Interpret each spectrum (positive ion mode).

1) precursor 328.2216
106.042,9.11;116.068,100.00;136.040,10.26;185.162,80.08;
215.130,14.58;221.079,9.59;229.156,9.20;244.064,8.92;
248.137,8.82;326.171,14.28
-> Tentative composition C16H30N3O4+. It comes off at 130 s.

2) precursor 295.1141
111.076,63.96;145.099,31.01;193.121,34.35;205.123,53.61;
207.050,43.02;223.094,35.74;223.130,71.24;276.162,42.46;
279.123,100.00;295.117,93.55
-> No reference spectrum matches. No confident formula. It comes off at 138 s.

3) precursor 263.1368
103.050,20.31 "C3H7N2O2+ loss of C9H13NaO";116.067,31.52;120.078,100.00 "C6H11NNa+ loss of C6H9NO3";121.096,20.21;
123.080,11.67 "C8H11O+ loss of C4H9N2NaO2";137.096,16.54 "C9H13O+ loss of C3H7N2NaO2";182.157,15.62;184.130,29.59;
191.109,11.58;203.071,13.70
-> Ion C12H20N2NaO3+, likely [M+Na]+ of C12H20N2O3; structure open. A better scan would help confirm this. Confidence 0.71. It comes off at 135 s.

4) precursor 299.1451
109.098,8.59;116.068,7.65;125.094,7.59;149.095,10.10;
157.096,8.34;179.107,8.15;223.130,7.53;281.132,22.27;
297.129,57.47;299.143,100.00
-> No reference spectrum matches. No confident formula. It comes off at 135 s.

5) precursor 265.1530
103.054,10.73 "C8H7+ loss of C6H14N2O3";105.068,8.58;119.084,5.26;120.079,100.00;
121.081,6.02;130.048,15.80;131.079,7.82;153.085,6.87;
177.051,5.17;193.087,6.52
-> Likely Phenylalanylvaline, CC(C)C(NC(=O)C(N)Cc1ccccc1)C(=O)O or a close isomer (C14H20N2O3, [M+H]+). Class: Carboxylic acids and derivatives. A better scan would help confirm this. Confidence 0.73. It comes off at 98 s.
Chance of each structure for C14H20N2O3 [M+H]+: Phenylalanylvaline, CC(C)C(NC(=O)C(N)Cc1ccccc1)C(=O)O: 0.73; something else: 0.27

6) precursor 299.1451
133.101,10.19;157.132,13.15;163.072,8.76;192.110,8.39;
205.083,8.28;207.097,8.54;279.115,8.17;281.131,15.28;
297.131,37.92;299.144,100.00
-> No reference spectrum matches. No confident formula. Low-mass fragments fit 133.101 C10H13+. It comes off at 133 s.

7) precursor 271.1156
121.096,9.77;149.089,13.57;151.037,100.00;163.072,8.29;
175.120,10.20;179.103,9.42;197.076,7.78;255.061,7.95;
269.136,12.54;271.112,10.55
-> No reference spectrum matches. No confident formula. It comes off at 113 s.

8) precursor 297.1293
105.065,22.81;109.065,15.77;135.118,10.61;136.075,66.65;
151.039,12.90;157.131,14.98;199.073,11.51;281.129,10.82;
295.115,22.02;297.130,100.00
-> Tentative composition C13H22NaO6+. A better scan would help confirm this. It comes off at 118 s.

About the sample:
Organism or sample type: Atta texana
Acquired on: maXis
Study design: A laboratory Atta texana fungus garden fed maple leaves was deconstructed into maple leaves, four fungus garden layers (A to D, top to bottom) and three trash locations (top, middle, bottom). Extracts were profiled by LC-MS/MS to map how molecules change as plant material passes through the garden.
Extract: dichloromethane-methanol (2:1)
Setting: fungus garden layer A
Method: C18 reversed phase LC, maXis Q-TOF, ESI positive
Material: fungus garden
Dataset: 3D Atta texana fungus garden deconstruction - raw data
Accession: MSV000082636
